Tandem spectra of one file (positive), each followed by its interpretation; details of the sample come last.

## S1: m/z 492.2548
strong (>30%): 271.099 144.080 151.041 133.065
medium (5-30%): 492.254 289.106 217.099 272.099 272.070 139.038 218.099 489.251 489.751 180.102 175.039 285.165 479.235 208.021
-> Fragments with one fitting formula: 144.080 C10H10N+. No confident formula. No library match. Retention 2.8 min.

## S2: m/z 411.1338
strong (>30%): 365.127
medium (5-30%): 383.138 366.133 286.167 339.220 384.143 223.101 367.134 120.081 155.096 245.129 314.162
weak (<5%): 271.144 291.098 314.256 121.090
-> Precursor loses CO to 383.138, CH2O2 to 365.127. Fragments with one fitting formula: 120.081 C8H10N+. No confident formula. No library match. Retention 3.7 min.

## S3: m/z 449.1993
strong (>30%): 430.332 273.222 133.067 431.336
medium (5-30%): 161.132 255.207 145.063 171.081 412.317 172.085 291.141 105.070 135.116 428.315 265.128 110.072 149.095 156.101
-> Fragments with one fitting formula: 161.132 C12H17+, 156.101 C8H14NO2+, 135.116 C10H15+, 105.070 C8H9+. No confident formula. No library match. Retention 3.9 min.

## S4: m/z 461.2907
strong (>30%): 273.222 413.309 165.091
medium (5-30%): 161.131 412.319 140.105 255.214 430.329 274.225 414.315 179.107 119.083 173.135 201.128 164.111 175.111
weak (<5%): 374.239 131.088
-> Tentative composition C27H41O6+. Much of the strong signal is not assigned to this ion. Retention 4.0 min.

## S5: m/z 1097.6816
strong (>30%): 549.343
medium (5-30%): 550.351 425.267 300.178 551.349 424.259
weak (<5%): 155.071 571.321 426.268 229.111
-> The ion is C64H89N8O8+. This ion alone may not settle the call. Much of the strong signal is not assigned to this ion. Retention 4.1 min.

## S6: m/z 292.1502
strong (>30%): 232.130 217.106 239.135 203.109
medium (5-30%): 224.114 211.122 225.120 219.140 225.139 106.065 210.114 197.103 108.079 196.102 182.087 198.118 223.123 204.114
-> Fragments with one fitting formula: 106.065 C7H8N+. Ranked ion formulas (unconfirmed): C11H22N3O6+ 0.10. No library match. Retention 4.7 min.

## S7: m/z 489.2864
strong (>30%): 197.106 [C13H13N2+] 364.201 [C22H26N3O2+ (loss of C7H11NO)]
medium (5-30%): 198.112 165.094 161.129 365.204 187.113 346.190 [C22H24N3O+ (loss of C7H13NO2)] 201.088 205.091 487.303 159.115 149.093 347.193 129.097 380.090 160.075 [C10H10NO+] 201.161
-> Tentative composition C29H37N4O3+. Retention 5.3 min.

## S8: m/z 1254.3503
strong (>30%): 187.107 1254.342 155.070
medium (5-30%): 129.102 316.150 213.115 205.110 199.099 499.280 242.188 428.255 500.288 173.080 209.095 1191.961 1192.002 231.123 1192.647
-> Fragments with one fitting formula: 155.070 C8H11O3+, 129.102 C6H13N2O+. No confident formula. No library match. Retention 5.4 min.

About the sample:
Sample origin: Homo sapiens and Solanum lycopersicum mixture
MS platform: maXis
Sample: material: mixture of human serum (NIST SRM 1950), human fecal extracts and tomato seedling extract; serum percent: 0; extract: 70/30 methanol/water, SPE Oasis HLB
Project: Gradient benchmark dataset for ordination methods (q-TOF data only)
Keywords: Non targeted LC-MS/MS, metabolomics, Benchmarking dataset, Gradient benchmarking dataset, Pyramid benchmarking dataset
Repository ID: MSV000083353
